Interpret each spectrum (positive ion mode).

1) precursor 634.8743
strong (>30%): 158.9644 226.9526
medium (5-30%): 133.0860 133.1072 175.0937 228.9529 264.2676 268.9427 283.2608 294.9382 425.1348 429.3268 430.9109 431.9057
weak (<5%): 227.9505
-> Likely inorganic or metal-containing ion. Elutes at 36.6 min.

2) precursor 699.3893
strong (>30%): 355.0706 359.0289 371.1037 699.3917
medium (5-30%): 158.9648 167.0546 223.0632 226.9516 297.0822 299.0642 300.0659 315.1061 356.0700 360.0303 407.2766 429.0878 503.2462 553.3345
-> Likely siloxane background ion. Elutes at 36.4 min.

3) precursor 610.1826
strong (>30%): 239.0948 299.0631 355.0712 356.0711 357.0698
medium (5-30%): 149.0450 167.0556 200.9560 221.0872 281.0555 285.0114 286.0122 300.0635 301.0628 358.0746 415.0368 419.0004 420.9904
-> Likely siloxane background ion. Elutes at 36.6 min.

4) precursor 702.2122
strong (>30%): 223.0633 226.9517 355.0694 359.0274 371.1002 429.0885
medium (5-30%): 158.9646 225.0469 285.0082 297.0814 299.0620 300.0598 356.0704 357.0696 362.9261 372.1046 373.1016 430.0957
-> Likely siloxane background ion. Elutes at 36.5 min.

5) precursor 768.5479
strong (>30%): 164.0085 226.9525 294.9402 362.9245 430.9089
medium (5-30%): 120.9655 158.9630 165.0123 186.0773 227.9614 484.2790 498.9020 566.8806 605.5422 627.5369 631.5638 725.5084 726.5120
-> The ion is C41H80NNaO8P+. This ion alone may not settle the call. Much of the strong signal is not assigned to this ion. Elutes at 36.4 min.

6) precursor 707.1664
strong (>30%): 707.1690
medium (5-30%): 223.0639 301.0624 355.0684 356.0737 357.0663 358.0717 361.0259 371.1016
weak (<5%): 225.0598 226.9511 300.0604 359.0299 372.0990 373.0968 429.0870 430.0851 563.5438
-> Formula: undetermined. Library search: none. Elutes at 36.4 min.

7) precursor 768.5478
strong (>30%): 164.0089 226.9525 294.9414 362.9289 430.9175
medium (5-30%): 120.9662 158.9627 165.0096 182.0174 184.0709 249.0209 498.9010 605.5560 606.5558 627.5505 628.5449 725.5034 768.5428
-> The ion is C41H80NNaO8P+. This ion alone may not settle the call. Much of the strong signal is not assigned to this ion. Elutes at 36.4 min.

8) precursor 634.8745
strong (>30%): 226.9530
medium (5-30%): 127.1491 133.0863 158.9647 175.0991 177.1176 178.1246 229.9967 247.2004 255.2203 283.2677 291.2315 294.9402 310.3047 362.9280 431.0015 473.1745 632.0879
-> Likely inorganic or metal-containing ion. Elutes at 36.7 min.

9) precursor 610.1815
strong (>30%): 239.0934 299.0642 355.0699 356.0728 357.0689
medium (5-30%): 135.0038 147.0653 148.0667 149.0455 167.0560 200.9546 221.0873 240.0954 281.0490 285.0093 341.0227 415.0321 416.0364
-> Likely siloxane background ion. Elutes at 36.7 min.

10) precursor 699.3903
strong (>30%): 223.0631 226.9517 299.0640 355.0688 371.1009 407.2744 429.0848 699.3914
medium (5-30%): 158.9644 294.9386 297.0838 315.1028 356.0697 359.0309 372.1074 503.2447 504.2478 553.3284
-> Likely siloxane background ion. Elutes at 36.1 min.

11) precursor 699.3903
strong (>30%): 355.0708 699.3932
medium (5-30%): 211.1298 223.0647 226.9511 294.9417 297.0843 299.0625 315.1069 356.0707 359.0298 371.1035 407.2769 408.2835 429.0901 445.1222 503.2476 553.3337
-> Likely siloxane background ion. Elutes at 36.3 min.

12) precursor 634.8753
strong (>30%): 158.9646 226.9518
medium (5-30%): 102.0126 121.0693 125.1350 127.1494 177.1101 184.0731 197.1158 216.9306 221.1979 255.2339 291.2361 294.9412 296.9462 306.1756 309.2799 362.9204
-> Likely inorganic or metal-containing ion. Elutes at 36.7 min.

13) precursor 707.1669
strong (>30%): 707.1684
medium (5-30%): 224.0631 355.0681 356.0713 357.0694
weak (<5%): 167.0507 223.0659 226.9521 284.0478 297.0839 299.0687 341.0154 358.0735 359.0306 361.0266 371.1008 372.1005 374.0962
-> Ranked ion formulas (unconfirmed): C32H35O16S+, score 0.20. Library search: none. Elutes at 36.4 min.

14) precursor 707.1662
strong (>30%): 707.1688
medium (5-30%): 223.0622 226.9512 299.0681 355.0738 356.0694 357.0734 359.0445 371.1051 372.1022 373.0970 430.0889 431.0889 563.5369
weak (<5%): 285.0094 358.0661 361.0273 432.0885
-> Ranked ion formulas (unconfirmed): C32H35O16S+, score 0.27. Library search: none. Elutes at 36.1 min.

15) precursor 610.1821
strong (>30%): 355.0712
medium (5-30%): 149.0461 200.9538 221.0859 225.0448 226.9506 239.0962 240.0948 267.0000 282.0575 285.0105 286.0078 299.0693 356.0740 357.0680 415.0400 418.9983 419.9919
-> Likely siloxane background ion. A better scan would help confirm this. Elutes at 36.7 min.

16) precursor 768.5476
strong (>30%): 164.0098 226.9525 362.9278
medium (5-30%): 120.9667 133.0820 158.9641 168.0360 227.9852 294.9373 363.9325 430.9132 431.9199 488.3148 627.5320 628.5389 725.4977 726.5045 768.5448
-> The ion is C41H80NNaO8P+. This ion alone may not settle the call. Much of the strong signal is not assigned to this ion. Elutes at 36.6 min.

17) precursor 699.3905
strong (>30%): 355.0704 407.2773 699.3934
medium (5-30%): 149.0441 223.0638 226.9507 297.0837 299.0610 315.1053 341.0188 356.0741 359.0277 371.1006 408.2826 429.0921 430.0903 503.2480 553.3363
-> Likely siloxane background ion. Elutes at 36.2 min.

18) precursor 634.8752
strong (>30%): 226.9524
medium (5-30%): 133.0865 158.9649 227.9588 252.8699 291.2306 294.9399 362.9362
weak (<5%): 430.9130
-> Likely inorganic or metal-containing ion. Elutes at 36.4 min.

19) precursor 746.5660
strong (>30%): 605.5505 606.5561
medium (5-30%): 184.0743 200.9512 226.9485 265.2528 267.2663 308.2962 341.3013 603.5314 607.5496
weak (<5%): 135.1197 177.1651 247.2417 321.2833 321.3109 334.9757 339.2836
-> The ion is C41H81NO8P+. A better scan would help confirm this. Elutes at 36.7 min.
Peak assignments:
  m/z 605.5505 C39H73O4+
  m/z 308.2962 C20H38NO+
  m/z 267.2663 C18H35O+
  m/z 265.2528 C18H33O+
  m/z 247.2417 C18H31+
  m/z 177.1651 C13H21+

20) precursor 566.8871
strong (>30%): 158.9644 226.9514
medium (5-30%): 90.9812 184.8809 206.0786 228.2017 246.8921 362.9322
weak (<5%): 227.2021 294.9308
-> Likely inorganic or metal-containing ion. Elutes at 36.7 min.

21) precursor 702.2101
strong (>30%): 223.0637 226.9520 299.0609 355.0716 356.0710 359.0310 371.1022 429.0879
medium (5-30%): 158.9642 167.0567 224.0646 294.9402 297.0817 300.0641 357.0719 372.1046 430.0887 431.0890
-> Likely siloxane background ion. Elutes at 36.7 min.

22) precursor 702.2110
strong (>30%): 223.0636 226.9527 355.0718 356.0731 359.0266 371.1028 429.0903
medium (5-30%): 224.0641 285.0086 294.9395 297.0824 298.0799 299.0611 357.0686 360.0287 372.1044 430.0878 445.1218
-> Likely siloxane background ion. Elutes at 36.6 min.

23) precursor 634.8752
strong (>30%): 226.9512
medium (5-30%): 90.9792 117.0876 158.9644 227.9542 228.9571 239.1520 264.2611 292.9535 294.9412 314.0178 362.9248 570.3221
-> Likely inorganic or metal-containing ion. Elutes at 36.5 min.

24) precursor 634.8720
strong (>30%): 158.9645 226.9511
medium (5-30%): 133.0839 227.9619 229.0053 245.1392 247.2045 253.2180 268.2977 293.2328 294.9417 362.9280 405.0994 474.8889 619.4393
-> Likely inorganic or metal-containing ion. Elutes at 36.6 min.

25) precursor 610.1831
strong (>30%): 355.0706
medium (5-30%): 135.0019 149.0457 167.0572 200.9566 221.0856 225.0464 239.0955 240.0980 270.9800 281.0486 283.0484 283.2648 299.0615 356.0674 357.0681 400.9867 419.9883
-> Likely siloxane background ion. A better scan would help confirm this. Elutes at 36.5 min.

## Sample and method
Organism: Pseudomonas aeruginosa
Acquired on: maXis
Preparation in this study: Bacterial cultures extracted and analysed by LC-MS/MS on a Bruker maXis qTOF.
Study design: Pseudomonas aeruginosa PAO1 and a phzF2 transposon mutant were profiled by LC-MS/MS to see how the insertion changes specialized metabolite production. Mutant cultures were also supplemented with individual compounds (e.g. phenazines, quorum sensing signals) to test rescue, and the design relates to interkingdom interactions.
Strain: PAO1 phzF2 transposon mutant
Genotype: phzF2 transposon insertion mutant
Dataset: Paeruginosa PAO1 - PhzF2 metabolomics
MassIVE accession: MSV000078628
